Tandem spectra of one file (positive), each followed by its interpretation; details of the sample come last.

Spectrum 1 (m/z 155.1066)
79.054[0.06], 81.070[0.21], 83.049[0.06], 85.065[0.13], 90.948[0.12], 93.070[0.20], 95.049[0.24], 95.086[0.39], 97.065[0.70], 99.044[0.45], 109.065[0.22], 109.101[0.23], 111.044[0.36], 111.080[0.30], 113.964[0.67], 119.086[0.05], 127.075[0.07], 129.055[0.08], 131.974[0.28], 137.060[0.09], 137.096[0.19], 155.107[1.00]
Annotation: Likely formula C9H14O2 ([M+H]+, ion C9H15O2+). Retention 77 s.
Peak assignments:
  79.054 C6H7+ (loss of C3H8O2)
  81.070 C6H9+ (loss of C3H6O2)
  83.049 C5H7O+ (loss of C4H8O)
  85.065 C5H9O+ (loss of C4H6O)
  93.070 C7H9+ (loss of C2H6O2)
  95.049 C6H7O+ (loss of C3H8O)
  95.086 C7H11+ (loss of C2H4O2)
  97.065 C6H9O+ (loss of C3H6O)
  99.044 C5H7O2+ (loss of C4H8)
  109.065 C7H9O+ (loss of C2H6O)
  109.101 C8H13+ (loss of CH2O2)
  111.044 C6H7O2+ (loss of C3H8)
  111.080 C7H11O+ (loss of C2H4O)
  119.086 C9H11+ (loss of 2 H2O)
  127.075 C7H11O2+ (loss of C2H4)
  137.096 C9H13O+ (loss of H2O)
  155.107 C9H15O2+ precursor

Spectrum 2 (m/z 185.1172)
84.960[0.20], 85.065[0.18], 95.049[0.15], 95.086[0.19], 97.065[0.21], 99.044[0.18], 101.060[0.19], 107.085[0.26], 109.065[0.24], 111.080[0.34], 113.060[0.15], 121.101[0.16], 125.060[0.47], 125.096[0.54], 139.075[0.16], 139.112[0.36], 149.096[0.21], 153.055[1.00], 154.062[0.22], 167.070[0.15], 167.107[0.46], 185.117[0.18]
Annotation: Likely formula C10H16O3 ([M+H]+, ion C10H17O3+). Retention 80 s.
Peak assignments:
  85.065 C5H9O+
  95.049 C6H7O+ (loss of C4H10O2)
  95.086 C7H11+ (loss of C3H6O3)
  97.065 C6H9O+ (loss of C4H8O2)
  99.044 C5H7O2+ (loss of C5H10O)
  101.060 C5H9O2+ (loss of C5H8O)
  107.085 C8H11+ (loss of C2H6O3)
  109.065 C7H9O+ (loss of C3H8O2)
  111.080 C7H11O+ (loss of C3H6O2)
  113.060 C6H9O2+ (loss of C4H8O)
  125.060 C7H9O2+ (loss of C3H8O)
  139.075 C8H11O2+ (loss of C2H6O)
  139.112 C9H15O+ (loss of CH2O2)
  149.096 C10H13O+ (loss of 2 H2O)
  167.107 C10H15O2+ (loss of H2O)
  185.117 C10H17O3+ precursor

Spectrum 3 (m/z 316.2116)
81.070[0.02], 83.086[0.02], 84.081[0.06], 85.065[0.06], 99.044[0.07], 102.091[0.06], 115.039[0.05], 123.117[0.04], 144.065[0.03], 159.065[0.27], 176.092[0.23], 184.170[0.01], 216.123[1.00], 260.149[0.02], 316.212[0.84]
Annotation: Tentatively COC(=O)CCC(=O)OCCN1C(C)(C)CC(O)CC1(C)C (C16H29NO5, [M+H]+). Retention 85 s.
Ranked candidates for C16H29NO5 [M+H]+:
  0.66 COC(=O)CCC(=O)OCCN1C(C)(C)CC(O)CC1(C)C
  0.06 C=C(CC(=O)OC)OOCCN1C(C)(C)CC(O)CC1(C)C
  0.03 COC(=O)CCC(=O)OCCN1C(C)(C)CCC(O)C1(C)C
  0.25 something else
Peak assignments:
  84.081 C5H10N+
  85.065 C5H9O+
  99.044 C5H7O2+
  102.091 C5H12NO+
  115.039 C5H7O3+
  123.117 C9H15+
  159.065 C7H11O4+
  176.092 C7H14NO4+
  216.123 C10H18NO4+
  316.212 C16H30NO5+ precursor

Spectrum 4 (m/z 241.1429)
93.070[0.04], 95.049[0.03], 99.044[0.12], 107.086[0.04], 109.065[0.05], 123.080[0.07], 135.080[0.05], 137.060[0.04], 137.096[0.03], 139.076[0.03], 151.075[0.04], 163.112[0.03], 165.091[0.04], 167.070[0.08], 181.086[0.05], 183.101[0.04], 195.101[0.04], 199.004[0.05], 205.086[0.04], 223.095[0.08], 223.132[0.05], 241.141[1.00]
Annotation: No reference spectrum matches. No confident formula. Neutral losses: H2O to 223.132, C2H6O to 195.101. Low-mass fragments fit 163.112 C11H15O+, 139.076 C8H11O2+, 137.096 C9H13O+, 137.060 C8H9O2+, 109.065 C7H9O+, 107.086 C8H11+, 99.044 C5H7O2+, 95.049 C6H7O+, 93.070 C7H9+. Retention 86 s.

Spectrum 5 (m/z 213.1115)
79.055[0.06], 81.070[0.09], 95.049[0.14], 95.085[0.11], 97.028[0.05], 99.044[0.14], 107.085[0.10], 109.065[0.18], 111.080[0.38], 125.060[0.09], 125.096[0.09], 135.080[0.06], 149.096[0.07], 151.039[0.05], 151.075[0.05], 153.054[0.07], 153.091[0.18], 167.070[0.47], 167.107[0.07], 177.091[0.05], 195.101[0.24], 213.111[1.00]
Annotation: Tentative composition C11H17O4+. A better scan would help confirm this. Retention 88 s.
Peak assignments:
  79.055 C6H7+
  81.070 C6H9+
  95.049 C6H7O+
  95.085 C7H11+
  97.028 C5H5O2+
  99.044 C5H7O2+
  107.085 C8H11+
  109.065 C7H9O+
  111.080 C7H11O+
  125.060 C7H9O2+ (loss of C4H8O2)
  149.096 C10H13O+ (loss of CH2O2 + H2O)
  151.039 C8H7O3+ (loss of C3H10O)
  151.075 C9H11O2+ (loss of C2H6O2)
  153.054 C8H9O3+ (loss of C3H8O)
  153.091 C9H13O2+ (loss of C2H4O2)
  167.070 C9H11O3+ (loss of C2H6O)
  167.107 C10H15O2+ (loss of CH2O2)
  177.091 C11H13O2+ (loss of 2 H2O)
  195.101 C11H15O3+ (loss of H2O)
  213.111 C11H17O4+ precursor

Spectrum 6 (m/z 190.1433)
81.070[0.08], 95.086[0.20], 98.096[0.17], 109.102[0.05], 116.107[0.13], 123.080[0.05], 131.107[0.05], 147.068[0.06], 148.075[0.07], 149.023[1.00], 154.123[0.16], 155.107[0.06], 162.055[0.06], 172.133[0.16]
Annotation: Tentative composition C9H20NO3+. A better scan would help confirm this. Retention 92 s.

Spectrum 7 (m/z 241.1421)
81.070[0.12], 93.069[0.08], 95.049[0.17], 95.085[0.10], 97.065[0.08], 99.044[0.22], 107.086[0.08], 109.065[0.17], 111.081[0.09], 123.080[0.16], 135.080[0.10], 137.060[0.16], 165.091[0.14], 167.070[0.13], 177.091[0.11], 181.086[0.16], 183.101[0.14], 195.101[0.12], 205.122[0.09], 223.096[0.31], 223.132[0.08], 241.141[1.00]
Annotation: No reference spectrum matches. No confident formula. Neutral losses: H2O to 223.132, 2 H2O to 205.122. Low-mass fragments fit 165.091 C10H13O2+, 111.081 C7H11O+, 109.065 C7H9O+, 107.086 C8H11+, 99.044 C5H7O2+, 97.065 C6H9O+, 95.085 C7H11+, 95.049 C6H7O+, 93.069 C7H9+, 81.070 C6H9+. Retention 93 s.

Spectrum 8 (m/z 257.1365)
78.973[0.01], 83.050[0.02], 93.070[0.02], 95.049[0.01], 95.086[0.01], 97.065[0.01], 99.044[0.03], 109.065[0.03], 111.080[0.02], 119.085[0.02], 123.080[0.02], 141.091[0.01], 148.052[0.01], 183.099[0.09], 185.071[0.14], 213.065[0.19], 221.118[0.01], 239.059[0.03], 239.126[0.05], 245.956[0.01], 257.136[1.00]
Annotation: Tentative composition C11H22NaO5+. A better scan would help confirm this. Retention 100 s.

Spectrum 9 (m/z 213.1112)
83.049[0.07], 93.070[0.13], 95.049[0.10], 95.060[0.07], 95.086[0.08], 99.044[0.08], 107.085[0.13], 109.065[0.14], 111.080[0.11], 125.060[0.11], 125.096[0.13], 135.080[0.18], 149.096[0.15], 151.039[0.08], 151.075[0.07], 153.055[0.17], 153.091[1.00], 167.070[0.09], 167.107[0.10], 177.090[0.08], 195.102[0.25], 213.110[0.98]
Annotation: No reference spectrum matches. No confident formula. Neutral losses: CH2O2 to 167.107, C2H4O2 to 153.091, CH2O2 + H2O to 149.096. Low-mass fragments fit 167.107 C10H15O2+, 149.096 C10H13O+, 125.060 C7H9O2+, 111.080 C7H11O+, 109.065 C7H9O+, 107.085 C8H11+, 99.044 C5H7O2+, 95.086 C7H11+, 95.060 C5H7N2+, 95.049 C6H7O+, 93.070 C7H9+, 83.049 C5H7O+. Retention 105 s.

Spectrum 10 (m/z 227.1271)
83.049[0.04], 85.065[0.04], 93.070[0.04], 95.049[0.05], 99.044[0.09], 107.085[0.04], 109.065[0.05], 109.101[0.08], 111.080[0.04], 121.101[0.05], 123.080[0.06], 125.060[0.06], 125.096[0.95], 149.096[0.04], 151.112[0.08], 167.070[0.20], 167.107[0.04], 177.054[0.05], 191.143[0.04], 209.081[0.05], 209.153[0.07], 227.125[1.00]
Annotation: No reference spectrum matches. Candidate ion formulas, none certain: C12H19O4+ (87% of fragment height). Low-mass fragments fit 151.112 C10H15O+, 125.060 C7H9O2+, 109.101 C8H13+, 99.044 C5H7O2+, 95.049 C6H7O+. Retention 106 s.

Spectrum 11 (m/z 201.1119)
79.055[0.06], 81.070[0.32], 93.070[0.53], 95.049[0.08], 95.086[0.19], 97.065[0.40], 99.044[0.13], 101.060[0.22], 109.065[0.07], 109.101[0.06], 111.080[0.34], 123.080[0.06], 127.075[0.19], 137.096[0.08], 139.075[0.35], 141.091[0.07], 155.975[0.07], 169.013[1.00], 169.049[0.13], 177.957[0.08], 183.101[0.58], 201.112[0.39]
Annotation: Composition C10H17O4+; not identified further. A better scan would help confirm this. Retention 107 s.
Peak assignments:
  79.055 C6H7+
  81.070 C6H9+
  93.070 C7H9+
  95.049 C6H7O+
  95.086 C7H11+
  97.065 C6H9O+
  99.044 C5H7O2+
  101.060 C5H9O2+
  109.065 C7H9O+ (loss of C3H8O3)
  109.101 C8H13+ (loss of C2H4O4)
  111.080 C7H11O+ (loss of C3H6O3)
  127.075 C7H11O2+ (loss of C3H6O2)
  137.096 C9H13O+ (loss of CH2O2 + H2O)
  139.075 C8H11O2+ (loss of C2H6O2)
  141.091 C8H13O2+ (loss of C2H4O2)
  183.101 C10H15O3+ (loss of H2O)
  201.112 C10H17O4+ precursor

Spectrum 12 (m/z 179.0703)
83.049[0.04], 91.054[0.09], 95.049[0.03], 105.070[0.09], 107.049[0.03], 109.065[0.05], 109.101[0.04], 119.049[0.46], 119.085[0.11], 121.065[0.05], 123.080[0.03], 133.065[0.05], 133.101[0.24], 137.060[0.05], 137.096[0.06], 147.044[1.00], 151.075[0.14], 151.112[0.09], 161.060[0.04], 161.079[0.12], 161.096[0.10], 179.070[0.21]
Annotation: Tentatively Methyl 4-hydroxycinnamate, COC(=O)C=Cc1ccc(O)cc1 or a related isomer (C10H10O3, [M+H]+). Retention 109 s.
Ranked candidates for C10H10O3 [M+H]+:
  0.34 Methyl 4-hydroxycinnamate, COC(=O)C=Cc1ccc(O)cc1
  0.07 Coniferyl aldehyde, COc1cc(C=CC=O)ccc1O
  0.59 something else
Peak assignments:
  91.054 C7H7+ (loss of C3H4O3)
  105.070 C8H9+ (loss of C2H2O3)
  109.065 C7H9O+ (loss of C3H2O2)
  119.049 C8H7O+ (loss of C2H4O2)
  121.065 C8H9O+ (loss of C2H2O2)
  133.065 C9H9O+ (loss of CH2O2)
  137.060 C8H9O2+ (loss of C2H2O)
  147.044 C9H7O2+ (loss of CH4O)
  151.075 C9H11O2+ (loss of CO)
  161.060 C10H9O2+ (loss of H2O)
  179.070 C10H11O3+ precursor

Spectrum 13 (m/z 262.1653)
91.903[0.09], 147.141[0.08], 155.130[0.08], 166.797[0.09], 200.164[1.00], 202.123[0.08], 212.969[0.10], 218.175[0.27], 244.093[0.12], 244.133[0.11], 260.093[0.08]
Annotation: Composition C12H24NO5+; not identified further. A better scan would help confirm this. Retention 113 s.
Peak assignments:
  200.164 C11H22NO2+ (loss of CH2O3)
  218.175 C11H24NO3+ (loss of CO2)

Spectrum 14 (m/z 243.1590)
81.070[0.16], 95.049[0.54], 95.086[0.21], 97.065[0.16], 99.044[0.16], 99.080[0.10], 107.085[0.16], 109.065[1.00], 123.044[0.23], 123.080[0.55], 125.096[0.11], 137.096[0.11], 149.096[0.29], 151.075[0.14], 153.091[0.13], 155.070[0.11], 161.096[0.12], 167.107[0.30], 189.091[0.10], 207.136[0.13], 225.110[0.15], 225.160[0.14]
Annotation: Likely formula C13H22O4 ([M+H]+, ion C13H23O4+). Retention 115 s.
Peak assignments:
  81.070 C6H9+
  95.049 C6H7O+
  95.086 C7H11+
  97.065 C6H9O+
  99.044 C5H7O2+
  99.080 C6H11O+
  107.085 C8H11+
  109.065 C7H9O+
  123.044 C7H7O2+
  137.096 C9H13O+
  149.096 C10H13O+ (loss of C3H10O3)
  153.091 C9H13O2+ (loss of C4H10O2)
  155.070 C8H11O3+ (loss of C5H12O)
  161.096 C11H13O+ (loss of C2H10O3)
  167.107 C10H15O2+ (loss of C3H8O2)

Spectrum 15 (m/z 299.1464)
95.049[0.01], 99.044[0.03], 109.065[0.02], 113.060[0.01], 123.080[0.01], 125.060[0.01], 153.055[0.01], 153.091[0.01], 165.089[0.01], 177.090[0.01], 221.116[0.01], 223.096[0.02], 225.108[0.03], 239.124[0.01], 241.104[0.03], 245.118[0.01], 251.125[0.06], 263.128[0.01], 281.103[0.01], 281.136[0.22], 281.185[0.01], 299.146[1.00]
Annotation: Likely formula C13H24O6 ([M+Na]+, ion C13H24NaO6+). Retention 120 s.
Peak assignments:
  95.049 C6H7O+
  99.044 C5H7O2+
  109.065 C7H9O+
  125.060 C7H9O2+
  153.055 C8H9O3+
  165.089 C8H14NaO2+
  239.124 C11H20NaO4+ (loss of C2H4O2)
  241.104 C10H18NaO5+ (loss of C3H6O)
  251.125 C12H20NaO4+ (loss of CH4O2)
  281.136 C13H22NaO5+ (loss of H2O)
  299.146 C13H24NaO6+ precursor

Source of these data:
Species named by the depositors: Homo sapiens
Instrument: Q Exactive
Setting: house
Extract: ethanol
Material: surface swab
Project: Homechem LCMS data
Keywords: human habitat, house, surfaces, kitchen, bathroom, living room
